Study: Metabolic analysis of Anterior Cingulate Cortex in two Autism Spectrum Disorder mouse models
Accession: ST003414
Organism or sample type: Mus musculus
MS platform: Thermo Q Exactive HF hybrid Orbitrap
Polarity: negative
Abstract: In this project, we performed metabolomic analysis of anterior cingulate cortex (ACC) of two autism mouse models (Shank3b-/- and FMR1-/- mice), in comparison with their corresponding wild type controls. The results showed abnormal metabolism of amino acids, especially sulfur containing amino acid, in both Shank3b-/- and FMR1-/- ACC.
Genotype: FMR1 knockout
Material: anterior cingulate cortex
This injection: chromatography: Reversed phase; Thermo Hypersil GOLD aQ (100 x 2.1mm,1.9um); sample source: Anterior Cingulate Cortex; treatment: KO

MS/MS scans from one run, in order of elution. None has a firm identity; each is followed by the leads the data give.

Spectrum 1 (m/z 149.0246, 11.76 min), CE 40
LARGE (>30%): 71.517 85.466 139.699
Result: Tentative composition C8H5O3-. A better scan would help confirm this. Much of the strong signal is not assigned to this ion.

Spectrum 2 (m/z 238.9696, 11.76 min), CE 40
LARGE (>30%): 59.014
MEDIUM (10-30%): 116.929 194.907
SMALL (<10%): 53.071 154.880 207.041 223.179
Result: Candidate ion formulas, none certain: C6H7O6S2- (36% of fragment height). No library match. The spectrum may be mixed.

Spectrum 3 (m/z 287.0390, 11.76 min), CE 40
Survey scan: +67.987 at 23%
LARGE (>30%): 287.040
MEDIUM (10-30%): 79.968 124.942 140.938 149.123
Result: Likely inorganic or metal-containing ion. Estimated probability 0.65.

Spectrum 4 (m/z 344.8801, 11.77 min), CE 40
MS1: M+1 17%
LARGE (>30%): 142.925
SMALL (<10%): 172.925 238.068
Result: Likely inorganic or metal-containing ion. A better scan would help confirm this. Estimated probability 0.78.

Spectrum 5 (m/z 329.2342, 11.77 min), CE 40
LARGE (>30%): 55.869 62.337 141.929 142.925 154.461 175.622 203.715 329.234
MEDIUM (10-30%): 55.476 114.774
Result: Tentative composition C18H33O5-. A better scan would help confirm this. Much of the strong signal is not assigned to this ion. The spectrum may be mixed.

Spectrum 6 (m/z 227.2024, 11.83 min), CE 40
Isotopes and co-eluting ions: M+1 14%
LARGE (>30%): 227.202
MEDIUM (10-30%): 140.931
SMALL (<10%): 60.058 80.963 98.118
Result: Composition C14H27O2-; not identified further.

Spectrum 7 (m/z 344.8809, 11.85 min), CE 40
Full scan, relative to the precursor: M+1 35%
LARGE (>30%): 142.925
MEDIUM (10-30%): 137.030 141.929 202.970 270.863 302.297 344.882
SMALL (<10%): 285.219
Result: Likely inorganic or metal-containing ion. Estimated probability 0.80.

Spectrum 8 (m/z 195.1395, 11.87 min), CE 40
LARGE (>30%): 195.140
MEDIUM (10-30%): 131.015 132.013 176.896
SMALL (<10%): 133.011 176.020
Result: Tentative composition C12H19O2-. A better scan would help confirm this. The spectrum may be mixed.
